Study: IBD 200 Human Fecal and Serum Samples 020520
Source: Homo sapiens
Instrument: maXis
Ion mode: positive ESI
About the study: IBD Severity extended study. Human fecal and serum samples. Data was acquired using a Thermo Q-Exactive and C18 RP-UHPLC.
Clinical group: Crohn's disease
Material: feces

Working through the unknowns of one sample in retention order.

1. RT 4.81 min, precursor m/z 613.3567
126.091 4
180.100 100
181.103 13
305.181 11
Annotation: Ion formula probably C33H49N4O7+. Likely class: Tetrapyrroles and derivatives.
Peaks:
126.091: C7H12NO+
305.181: C12H25N4O5+

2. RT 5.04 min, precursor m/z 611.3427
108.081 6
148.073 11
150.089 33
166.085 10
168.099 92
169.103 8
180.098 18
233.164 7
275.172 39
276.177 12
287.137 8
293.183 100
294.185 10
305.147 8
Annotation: Ion formula probably C33H47N4O7+. Likely class: Tetrapyrroles and derivatives.
Peaks:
108.081: C7H10N+
180.098: C5H14N3O4+
233.164: C14H21N2O+

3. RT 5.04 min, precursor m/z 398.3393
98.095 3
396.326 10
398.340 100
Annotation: Composition C27H44NO+; not identified further.

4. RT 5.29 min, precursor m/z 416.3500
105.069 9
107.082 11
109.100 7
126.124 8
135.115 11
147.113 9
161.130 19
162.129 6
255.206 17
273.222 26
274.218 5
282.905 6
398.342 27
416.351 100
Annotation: Composition C27H46NO2+; not identified further. This scan alone may not settle the call.

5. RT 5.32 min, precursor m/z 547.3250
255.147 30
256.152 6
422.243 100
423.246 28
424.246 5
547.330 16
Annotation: Likely formula C32H42N4O4 ([M+H]+, ion C32H43N4O4+). Likely class: Tetrapyrroles and derivatives.
Peaks:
255.147: C13H21NO4+•
422.243: C25H32N3O3+ loss of C7H11NO
547.330: precursor

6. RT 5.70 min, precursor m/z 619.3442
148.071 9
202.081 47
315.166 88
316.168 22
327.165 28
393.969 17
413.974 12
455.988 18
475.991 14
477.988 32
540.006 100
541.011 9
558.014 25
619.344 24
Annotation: Ion formula probably C33H48N4NaO6+. This ion alone may not settle the call. Some main peaks are unassigned, so the spectrum may be mixed.

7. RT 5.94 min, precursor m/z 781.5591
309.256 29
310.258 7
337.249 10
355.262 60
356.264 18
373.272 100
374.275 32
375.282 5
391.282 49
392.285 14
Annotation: Composition C48H77O8+; not identified further. This scan alone may not settle the call.
Peaks:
355.262: C24H35O2+
373.272: C24H37O3+
391.282: C24H39O4+

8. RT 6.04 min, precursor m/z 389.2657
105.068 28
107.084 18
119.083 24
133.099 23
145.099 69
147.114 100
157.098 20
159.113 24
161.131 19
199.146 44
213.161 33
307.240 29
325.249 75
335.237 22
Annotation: Composition C24H37O4+; not identified further. This ion alone may not settle the call. Some main peaks are unassigned, so the spectrum may be mixed.
